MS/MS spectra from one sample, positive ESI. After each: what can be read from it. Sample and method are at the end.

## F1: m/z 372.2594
52.0819 3
66.9641 4
70.9708 4
72.0810 8
73.0286 18 C3H5O2+
76.0404 3
84.0445 34
86.0965 37
87.0445 7 C4H7O2+
89.0598 100 C4H9O2+
99.8538 4
103.0389 33 C4H7O3+
129.0660 33
132.1016 23
133.0859 80 C6H13O3+
171.1129 17
177.1124 10 C8H17O4+
240.0981 21
327.2012 35 C14H31O8+
Best ion formula, uncertain: C16H38NO8+. Likely class: Organooxygen compounds. Observed at 1.7 min.

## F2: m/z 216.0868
67.0546 1
72.0447 3
81.0700 12 C6H9+
85.0285 3
86.0965 5 C5H12N+
95.0856 14 C7H11+
96.0890 1
99.0442 1
111.0439 2
113.0234 2
123.0805 7 C8H11O+
124.0755 2
124.0839 1
127.0392 4
128.0706 100 C6H10NO2+
129.0742 3
139.0388 1
140.0709 3
141.0916 1
151.9375 1
156.0434 2
156.0656 73 C7H10NO3+
157.0690 3
159.0652 1
170.1179 3
216.0872 4 C9H14NO5+ precursor
Likely formula C9H13NO5 ([M+H]+, ion C9H14NO5+). Likely class: Carboxylic acids and derivatives. Observed at 1.8 min.
Possible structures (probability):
15% COC(=O)C(=O)N1CCCC1C(=O)OC as [M+H]+
3% CC(=O)NC1C2OCC(CO)(O2)C(O)C1O as [M+H-H2O]+
82% other

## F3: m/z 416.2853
72.0810 5
73.0287 2
84.0446 1
86.0965 11
87.0440 5 C4H7O2+
89.0598 100 C4H9O2+
103.0390 5 C4H7O3+
107.0700 2
133.0859 76 C6H13O3+
134.0898 2
136.0614 1
137.0455 2
143.1177 2
177.1121 24 C8H17O4+
201.1240 2
221.1386 2
283.1763 6 C12H27O7+
327.1995 2
357.6827 1
371.1823 2
371.2276 38 C16H35O9+
372.2318 3
416.2853 8 C18H42NO9+ precursor
Likely formula C18H38O9 ([M+NH4]+, ion C18H42NO9+). Likely class: Organooxygen compounds. Observed at 1.8 min.
Possible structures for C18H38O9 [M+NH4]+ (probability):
41% 3,6,9,12,15,18,21,24-octaoxahexacosan-1-ol, CCOCCOCCOCCOCCOCCOCCOCCOCCO
59% other

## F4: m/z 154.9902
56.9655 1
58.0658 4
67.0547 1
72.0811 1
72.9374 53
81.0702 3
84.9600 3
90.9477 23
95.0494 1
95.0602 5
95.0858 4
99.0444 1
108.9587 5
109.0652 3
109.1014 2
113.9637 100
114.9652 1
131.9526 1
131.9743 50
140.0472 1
Reads as inorganic or metal-containing ion. Observed at 1.9 min.

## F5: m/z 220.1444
55.9798 4
56.9654 14
74.0404 3
85.9866 4
86.0058 25
86.0966 45 C5H12N+
87.0444 7
88.0015 4
90.9767 40
130.0652 56 C9H8N+
134.0964 100 C9H12N+
135.1000 35
144.0445 14
158.0600 4
159.0918 21 C10H11N2+
160.0763 32 C10H10NO+
175.0276 5
175.0865 27 C10H11N2O+
177.1393 6 C11H17N2+
188.0522 5
197.0111 5
197.0476 5
201.1386 92
202.1225 17
202.1417 29
202.1587 6
The ion is C12H18N3O+. A better scan would help confirm this. Observed at 1.9 min.

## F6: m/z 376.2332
57.0340 2
58.0656 10 C3H8N+
59.0498 1
59.0734 2
60.0812 3
60.9678 1
67.0546 2
73.0286 1
79.0543 2
81.0700 6 C6H9+
85.0285 3
86.0964 2
95.0856 14 C7H11+
100.1125 2
118.0867 2
123.0806 8 C8H11O+
144.1019 10 C7H14NO2+
178.0316 1
193.9897 1
197.1169 5 C11H17O3+
236.1493 85 C10H22NO5+
237.1529 3
340.2128 12 C18H30NO5+
358.2227 46 C18H32NO6+
359.2264 3
376.2337 100 C18H34NO7+ precursor
A weak lead: LDGTS 8:1;O, C18H33NO7, [M+H]+. Observed at 1.7 min.

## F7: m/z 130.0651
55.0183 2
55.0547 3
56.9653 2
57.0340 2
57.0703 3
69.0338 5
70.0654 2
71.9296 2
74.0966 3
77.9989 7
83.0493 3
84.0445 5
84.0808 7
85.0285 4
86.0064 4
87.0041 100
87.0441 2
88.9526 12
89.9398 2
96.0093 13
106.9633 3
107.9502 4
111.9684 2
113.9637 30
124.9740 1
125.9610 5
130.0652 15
Best ion formula, uncertain: C9H8N+. Possibly formed in the source. Much of the strong signal is not assigned to this ion. Observed at 1.9 min.

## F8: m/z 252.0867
115.0392 6 C5H7O3+
138.0218 4
143.0339 18 C6H7O4+
203.0546 4
220.0613 1
238.0710 100 C11H12NO5+
239.0737 6
252.0864 23 C12H14NO5+ precursor
Likely formula C12H13NO5 ([M+H]+, ion C12H14NO5+). Likely class: Carboxylic acids and derivatives. A better scan would help confirm this. Observed at 1.9 min.
Possible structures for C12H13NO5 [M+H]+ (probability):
17% n-carboxyacetyl-d-phenylalanine, O=C(O)CC(=O)NC(Cc1ccccc1)C(=O)O
83% other

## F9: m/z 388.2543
73.0650 1
87.0441 4 C4H7O2+
89.0598 100 C4H9O2+ (piece *CCOCCO)
90.0630 2
107.0704 2
125.0234 9 C6H5O3+
126.0268 3
131.0704 1
133.0860 59 C6H13O3+ (piece *CCOCCOCCO)
134.0894 2
177.1122 17 C8H17O4+ (piece *CCOCCOCCOCCO)
185.0445 2
186.0482 1
195.1382 2
221.1387 2
283.1739 2
327.2001 2
371.2277 18 C16H35O9+
372.2316 2
Likely Octaethylene glycol, OCCOCCOCCOCCOCCOCCOCCOCCO (C16H34O9, [M+NH4]+). Likely class: Organooxygen compounds. Observed at 1.8 min.
Possible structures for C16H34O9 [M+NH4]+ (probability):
89% Octaethylene glycol, OCCOCCOCCOCCOCCOCCOCCOCCO
11% other

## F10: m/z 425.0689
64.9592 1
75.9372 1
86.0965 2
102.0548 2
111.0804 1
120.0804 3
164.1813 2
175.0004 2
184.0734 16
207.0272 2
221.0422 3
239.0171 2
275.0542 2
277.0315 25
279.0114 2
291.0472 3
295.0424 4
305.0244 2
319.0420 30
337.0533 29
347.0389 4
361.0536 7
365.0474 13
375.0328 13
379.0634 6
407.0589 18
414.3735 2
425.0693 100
Mass differences fit H2O to 407.0589, CH2O2 to 379.0634, C2H4O2 to 365.0474, CH2O2 + H2O to 361.0536. By mass alone: 120.0804 C8H10N+, 102.0548 C4H8NO2+, 86.0965 C5H12N+. Tentative formulas, best first: C12H18N4O11P+ 0.33. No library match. Observed at 1.9 min.

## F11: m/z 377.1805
57.0338 10 C3H5O+
58.0656 6
60.0813 4
61.0288 16 C2H5O2+
67.0544 7 C5H7+
69.0337 4 C4H5O+
73.0286 4
79.0544 14 C6H7+
81.0337 4
81.0701 50 C6H9+
85.0285 30 C4H5O2+
87.0444 4
91.0393 21 C3H7O3+
95.0491 4
95.0855 100 C7H11+
97.0285 22 C5H5O2+
101.0231 4 C4H5O3+
103.0390 4 C4H7O3+
105.0698 5 C8H9+
109.0284 3
123.0805 68 C8H11O+
124.0835 3
127.0389 5 C6H7O3+
129.0540 4
141.0916 7 C8H13O2+
144.1017 11
145.0494 5 C6H9O4+
193.1534 3
197.1176 50 C11H17O3+
215.1281 19 C11H19O4+
236.1492 74
237.1523 18
340.2124 11
358.2243 25
359.2254 14
377.1827 13 C17H29O9+ precursor
Best ion formula, uncertain: C17H29O9+. Observed at 1.7 min.

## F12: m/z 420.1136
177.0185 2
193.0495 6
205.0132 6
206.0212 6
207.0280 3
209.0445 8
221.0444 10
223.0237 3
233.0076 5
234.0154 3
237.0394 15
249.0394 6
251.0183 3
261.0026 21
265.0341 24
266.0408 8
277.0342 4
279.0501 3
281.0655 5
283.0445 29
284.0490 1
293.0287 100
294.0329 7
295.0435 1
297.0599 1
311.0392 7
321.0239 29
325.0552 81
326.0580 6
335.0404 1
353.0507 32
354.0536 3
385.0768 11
Mass differences fit H2O + NH3 to 385.0768. Formula: undetermined. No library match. Observed at 1.9 min.

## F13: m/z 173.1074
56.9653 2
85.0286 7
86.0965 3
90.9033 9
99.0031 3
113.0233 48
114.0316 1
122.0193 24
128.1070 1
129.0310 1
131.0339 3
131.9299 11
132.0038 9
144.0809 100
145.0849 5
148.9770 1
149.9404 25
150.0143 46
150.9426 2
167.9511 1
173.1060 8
The ion is C11H13N2+. Much of the strong signal is not assigned to this ion. Observed at 1.8 min.

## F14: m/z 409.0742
86.0966 4
93.0698 4 C7H9+
111.0804 1
120.0807 3
121.0260 1
139.0762 2
149.0212 2
165.0154 10 C6H6NaO4+
174.2218 1
180.0391 14
184.0731 1
185.0450 8 C8H9O5+
193.0112 6 C7H6NaO5+
195.0267 4 C7H8NaO5+
197.0463 1
207.0266 98 C8H8NaO5+
208.0327 12
213.1125 12
225.0379 8 C8H10NaO6+
236.0313 1
249.0031 1
295.0453 4 C13H11O8+
349.0517 3
377.0488 1
391.0606 1
409.0745 100 C16H18NaO11+ precursor
Best ion formula, uncertain: C16H18NaO11+. Observed at 1.7 min.

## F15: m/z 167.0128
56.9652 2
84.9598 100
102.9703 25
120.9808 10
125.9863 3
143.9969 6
Reads as inorganic or metal-containing ion. Observed at 1.7 min.

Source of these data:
Source given for the study: environmental samples
MS platform: Q Exactive
Preparation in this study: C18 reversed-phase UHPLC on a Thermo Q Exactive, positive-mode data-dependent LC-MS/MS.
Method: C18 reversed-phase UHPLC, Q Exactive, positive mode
Project: EMP 500 Metabolomics
